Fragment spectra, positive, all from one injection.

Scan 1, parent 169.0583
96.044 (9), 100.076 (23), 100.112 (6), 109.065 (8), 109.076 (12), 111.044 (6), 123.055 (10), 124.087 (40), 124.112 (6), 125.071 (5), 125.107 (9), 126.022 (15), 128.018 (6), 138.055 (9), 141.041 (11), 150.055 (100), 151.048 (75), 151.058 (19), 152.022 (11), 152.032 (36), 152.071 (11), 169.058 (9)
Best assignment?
The ion is C5H10N2NaO3+. Much of the strong signal is not assigned to this ion. RT 0.3 min.

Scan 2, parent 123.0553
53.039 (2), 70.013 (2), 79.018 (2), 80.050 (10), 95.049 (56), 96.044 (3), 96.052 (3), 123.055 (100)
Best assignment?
The ion is C6H7N2O+. RT 0.3 min.

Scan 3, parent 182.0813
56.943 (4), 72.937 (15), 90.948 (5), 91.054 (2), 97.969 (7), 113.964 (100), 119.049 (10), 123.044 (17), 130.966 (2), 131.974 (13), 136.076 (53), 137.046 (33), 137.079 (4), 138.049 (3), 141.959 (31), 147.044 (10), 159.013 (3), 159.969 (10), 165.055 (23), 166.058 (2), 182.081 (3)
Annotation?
The ion is C9H12NO3+. Much of the strong signal is not assigned to this ion. RT 0.3 min.

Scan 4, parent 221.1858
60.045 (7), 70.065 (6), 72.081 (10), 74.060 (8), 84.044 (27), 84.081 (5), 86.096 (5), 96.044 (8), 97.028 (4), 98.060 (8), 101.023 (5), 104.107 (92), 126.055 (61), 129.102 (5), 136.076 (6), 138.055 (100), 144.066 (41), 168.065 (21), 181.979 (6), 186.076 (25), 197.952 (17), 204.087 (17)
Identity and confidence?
Low-mass fragments fit 104.107 C5H14NO+, 74.060 C3H8NO+, 72.081 C4H10N+, 60.045 C2H6NO+. Commonly read as 104.107 (choline), though other structures fit. RT 0.3 min.

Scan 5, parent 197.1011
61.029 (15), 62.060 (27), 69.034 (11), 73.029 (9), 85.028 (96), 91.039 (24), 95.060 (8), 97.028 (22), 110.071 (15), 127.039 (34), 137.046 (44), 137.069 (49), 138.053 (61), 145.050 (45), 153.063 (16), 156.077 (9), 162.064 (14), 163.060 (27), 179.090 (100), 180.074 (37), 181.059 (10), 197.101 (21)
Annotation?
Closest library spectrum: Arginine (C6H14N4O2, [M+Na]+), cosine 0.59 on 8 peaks; too weak to name it. Candidate ion formulas, none certain: C6H14N4NaO2+ (score 0.47, explains 74%). Losses from the precursor: NH3 to 180.074, H2O to 179.090, H2O + NH3 to 162.064. Low-mass fragments fit 137.046 C5H5N4O+, 91.039 C3H7O3+, 69.034 C4H5O+, 62.060 C2H8NO+, 61.029 C2H5O2+. RT 0.2 min.

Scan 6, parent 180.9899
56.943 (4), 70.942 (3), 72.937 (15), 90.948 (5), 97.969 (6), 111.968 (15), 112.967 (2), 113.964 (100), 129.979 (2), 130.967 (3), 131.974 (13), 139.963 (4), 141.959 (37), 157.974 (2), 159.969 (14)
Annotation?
Reads as inorganic or metal-containing ion. Confidence 0.80. RT 0.2 min.

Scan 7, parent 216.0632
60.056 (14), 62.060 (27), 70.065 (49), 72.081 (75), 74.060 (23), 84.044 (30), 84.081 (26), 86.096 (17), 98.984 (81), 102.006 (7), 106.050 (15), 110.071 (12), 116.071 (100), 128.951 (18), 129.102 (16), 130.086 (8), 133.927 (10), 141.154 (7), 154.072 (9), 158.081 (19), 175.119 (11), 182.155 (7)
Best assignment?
[M+H]+ of C5H14NO6P, probably glycerol-3-phosphoethanolamine, NCCOP(=O)(O)OCC(O)CO. A better scan would help confirm this. Confidence 0.84. RT 0.3 min.
Possible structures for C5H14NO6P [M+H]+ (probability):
glycerol-3-phosphoethanolamine, NCCOP(=O)(O)OCC(O)CO: 0.84
something else: 0.16
Annotated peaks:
116.071 C5H10NO2+
106.050 C3H8NO3+
98.984 H4O4P+
86.096 C5H12N+
84.081 C5H10N+
84.044 C4H6NO+
74.060 C3H8NO+
72.081 C4H10N+
70.065 C4H8N+
62.060 C2H8NO+

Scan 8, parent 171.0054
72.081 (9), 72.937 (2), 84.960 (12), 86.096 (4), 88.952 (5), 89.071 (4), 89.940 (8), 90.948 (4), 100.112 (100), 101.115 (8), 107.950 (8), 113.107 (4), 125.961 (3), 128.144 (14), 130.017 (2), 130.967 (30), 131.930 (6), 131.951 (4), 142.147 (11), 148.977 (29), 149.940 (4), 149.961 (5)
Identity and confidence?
Reads as inorganic or metal-containing ion. Confidence 0.80. RT 0.2 min.

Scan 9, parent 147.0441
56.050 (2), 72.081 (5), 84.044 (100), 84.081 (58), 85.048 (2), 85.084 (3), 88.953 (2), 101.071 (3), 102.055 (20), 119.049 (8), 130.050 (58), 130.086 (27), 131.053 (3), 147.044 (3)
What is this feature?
Low-mass fragments fit 84.081 C5H10N+, 84.044 C4H6NO+. Commonly read as 84.081 (lysine or pipecolate immonium), 84.044 (glutamate or glutamine fragment), though other structures fit. RT 0.4 min.

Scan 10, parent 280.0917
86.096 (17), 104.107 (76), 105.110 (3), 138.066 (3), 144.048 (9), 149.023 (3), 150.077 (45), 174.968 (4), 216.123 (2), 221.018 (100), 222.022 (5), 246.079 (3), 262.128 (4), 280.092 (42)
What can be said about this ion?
Tentatively Glycero-3-phosphocholine, C[N+](C)(C)CCOP(=O)([O-])OCC(O)CO (C8H20NO6P, [M+Na]+). Likely class: Glycerophospholipids. A better scan would help confirm this. Confidence 0.54. RT 0.3 min.
Possible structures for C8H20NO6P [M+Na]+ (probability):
Glycero-3-phosphocholine, C[N+](C)(C)CCOP(=O)([O-])OCC(O)CO: 0.54
beta-glycerylphosphocholine, C[N+](C)(C)CCOP(=O)([O-])OC(CO)CO: 0.07
something else: 0.39
Annotated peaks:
280.092 C8H20NNaO6P+ (precursor)
221.018 C5H11NaO6P+
104.107 C5H14NO+
86.096 C5H12N+

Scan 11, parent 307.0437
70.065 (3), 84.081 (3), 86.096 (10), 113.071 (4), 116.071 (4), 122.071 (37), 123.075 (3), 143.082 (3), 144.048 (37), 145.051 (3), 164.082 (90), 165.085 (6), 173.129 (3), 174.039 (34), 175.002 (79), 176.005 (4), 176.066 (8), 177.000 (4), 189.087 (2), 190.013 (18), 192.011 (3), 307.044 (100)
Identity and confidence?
[M+K]+ of C10H12N4O5, probably Inosine, O=c1nc[nH]c2c1ncn2C1OC(CO)C(O)C1O. A better scan would help confirm this. Confidence 0.80. RT 0.4 min.
Possible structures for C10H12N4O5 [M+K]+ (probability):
Inosine, O=c1nc[nH]c2c1ncn2C1OC(CO)C(O)C1O: 0.80
something else: 0.20
Annotated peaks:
307.044 C10H12KN4O5+ (precursor)
175.002 C5H4KN4O+
174.039 C4H6N4O4+•
164.082 C8H10N3O+
122.071 C6H8N3+
116.071 C5H10NO2+
113.071 C5H9N2O+

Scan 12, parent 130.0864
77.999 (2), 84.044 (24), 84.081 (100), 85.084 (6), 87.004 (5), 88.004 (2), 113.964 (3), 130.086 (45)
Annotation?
Tentatively Pipecolic acid, O=C(O)C1CCCCN1 (C6H11NO2, [M+H]+). Likely class: Carboxylic acids and derivatives. Confidence 0.69. RT 0.2 min.
Possible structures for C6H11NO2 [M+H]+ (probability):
Pipecolic acid, O=C(O)C1CCCCN1: 0.69
something else: 0.31
Annotated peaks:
130.086 C6H12NO2+ (precursor)
84.081 C5H10N+
84.044 C4H6NO+

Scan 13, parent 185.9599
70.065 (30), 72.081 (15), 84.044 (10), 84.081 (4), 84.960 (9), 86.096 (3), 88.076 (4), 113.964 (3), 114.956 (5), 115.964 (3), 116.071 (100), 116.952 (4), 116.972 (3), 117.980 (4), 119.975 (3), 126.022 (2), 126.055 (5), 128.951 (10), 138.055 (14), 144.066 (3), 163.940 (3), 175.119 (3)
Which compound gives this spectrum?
No annotation. RT 0.3 min.

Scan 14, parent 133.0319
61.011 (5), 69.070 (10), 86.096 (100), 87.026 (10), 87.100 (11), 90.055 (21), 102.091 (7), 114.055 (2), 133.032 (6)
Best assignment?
Losses from the precursor: CH2O2 to 87.026. Low-mass fragments fit 69.070 C5H9+. RT 0.3 min.

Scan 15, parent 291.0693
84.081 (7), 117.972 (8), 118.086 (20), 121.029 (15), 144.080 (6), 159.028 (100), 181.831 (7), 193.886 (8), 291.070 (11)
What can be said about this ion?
Tentatively Inosine, O=c1nc[nH]c2c1ncn2C1OC(CO)C(O)C1O (C10H12N4O5, [M+Na]+). Likely class: Purine nucleosides. Confidence 0.67. RT 0.3 min.
Possible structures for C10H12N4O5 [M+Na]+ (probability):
Inosine, O=c1nc[nH]c2c1ncn2C1OC(CO)C(O)C1O: 0.67
Allopurinol riboside, OCC1OC(n2ncc3c(O)ncnc32)C(O)C1O: 0.04
something else: 0.29
Annotated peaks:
291.070 C10H12N4NaO5+ (precursor)
159.028 C5H4N4NaO+
121.029 C7H5O2+
84.081 C5H10N+

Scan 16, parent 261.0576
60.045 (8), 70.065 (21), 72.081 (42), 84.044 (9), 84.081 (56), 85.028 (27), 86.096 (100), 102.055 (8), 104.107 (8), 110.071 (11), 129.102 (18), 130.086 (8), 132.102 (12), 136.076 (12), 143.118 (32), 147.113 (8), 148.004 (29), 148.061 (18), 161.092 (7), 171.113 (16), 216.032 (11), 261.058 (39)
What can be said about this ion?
Low-mass fragments fit 110.071 C5H8N3+, 102.055 C4H8NO2+, 85.028 C4H5O2+, 84.044 C4H6NO+, 70.065 C4H8N+, 60.045 C2H6NO+. Commonly read as 70.065 (proline immonium), though other structures fit. RT 0.4 min.

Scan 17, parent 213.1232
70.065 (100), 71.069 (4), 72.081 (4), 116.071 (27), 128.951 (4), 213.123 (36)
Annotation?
[M+H]+ of C10H16N2O3; a weak lead is Pro-Pro, O=C(O)C1CCCN1C(=O)C1CCCN1 or something close to it. Likely class: Carboxylic acids and derivatives. Confidence 0.58. RT 0.3 min.
Possible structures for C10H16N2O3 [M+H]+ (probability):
Pro-Pro, O=C(O)C1CCCN1C(=O)C1CCCN1: 0.58
something else: 0.42
Annotated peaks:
213.123 C10H17N2O3+ (precursor)
116.071 C5H10NO2+
72.081 C4H10N+
70.065 C4H8N+

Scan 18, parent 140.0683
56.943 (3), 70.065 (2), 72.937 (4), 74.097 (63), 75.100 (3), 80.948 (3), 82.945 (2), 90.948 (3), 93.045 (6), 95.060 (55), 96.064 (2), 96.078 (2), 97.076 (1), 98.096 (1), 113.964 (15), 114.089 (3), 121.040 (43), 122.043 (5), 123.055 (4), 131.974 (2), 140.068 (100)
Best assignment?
The ion is C5H11NNaO2+. This ion alone may not settle the call. RT 0.2 min.

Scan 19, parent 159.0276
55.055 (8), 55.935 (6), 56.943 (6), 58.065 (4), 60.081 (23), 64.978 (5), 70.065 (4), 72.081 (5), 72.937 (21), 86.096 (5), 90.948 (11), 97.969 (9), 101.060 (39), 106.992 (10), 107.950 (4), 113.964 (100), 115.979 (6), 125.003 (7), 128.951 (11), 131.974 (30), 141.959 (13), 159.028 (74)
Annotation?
The ion is C5H4N4NaO+. May be an in-source fragment. Much of the strong signal is not assigned to this ion. RT 0.3 min.

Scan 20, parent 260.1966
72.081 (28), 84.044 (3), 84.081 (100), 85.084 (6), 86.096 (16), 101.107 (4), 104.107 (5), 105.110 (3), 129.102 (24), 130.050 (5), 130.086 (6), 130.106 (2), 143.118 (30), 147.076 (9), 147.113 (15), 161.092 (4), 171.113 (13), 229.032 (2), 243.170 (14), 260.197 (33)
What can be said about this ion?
Likely formula C12H25N3O3 ([M+H]+, ion C12H26N3O3+). Likely class: Carboxylic acids and derivatives. A better scan would help confirm this. Confidence 0.78. RT 0.3 min.
Annotated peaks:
260.197 C12H26N3O3+ (precursor)
243.170 C12H23N2O3+
171.113 C8H15N2O2+
147.113 C6H15N2O2+
147.076 C5H11N2O3+
143.118 C7H15N2O+
130.086 C6H12NO2+
130.050 C5H8NO3+
129.102 C6H13N2O+
104.107 C5H14NO+
101.107 C5H13N2+
86.096 C5H12N+
84.081 C5H10N+
72.081 C4H10N+

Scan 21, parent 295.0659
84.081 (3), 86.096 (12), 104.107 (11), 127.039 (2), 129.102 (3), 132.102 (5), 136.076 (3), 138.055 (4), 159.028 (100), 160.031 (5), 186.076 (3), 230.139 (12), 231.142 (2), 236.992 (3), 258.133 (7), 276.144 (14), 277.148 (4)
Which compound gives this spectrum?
Ion formula probably C10H8N8NaO2+. A better scan would help confirm this. Confidence 0.85. RT 0.3 min.
Annotated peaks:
159.028 C5H4N4NaO+

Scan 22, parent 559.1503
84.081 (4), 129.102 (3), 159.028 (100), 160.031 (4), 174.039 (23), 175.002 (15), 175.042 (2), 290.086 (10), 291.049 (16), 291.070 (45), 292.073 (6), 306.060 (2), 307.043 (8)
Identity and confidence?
Tentatively Inosine, O=c1nc[nH]c2c1ncn2C1OC(CO)C(O)C1O (C10H12N4O5, [2M+Na]+). Likely class: Purine nucleosides. This ion alone may not settle the call. Confidence 0.68. RT 0.4 min.
Annotated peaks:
159.028 C5H4N4NaO+

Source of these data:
Sample origin: Mus sp.
Mass spectrometer: Q Exactive
Preparation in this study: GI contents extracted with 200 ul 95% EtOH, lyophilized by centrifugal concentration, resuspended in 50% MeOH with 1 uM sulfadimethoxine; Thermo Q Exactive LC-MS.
Material: large intestine lumen contents
Study: Mice GI lumen contents
Keywords: Metabolomics, Mice, Mice GI contents
Repository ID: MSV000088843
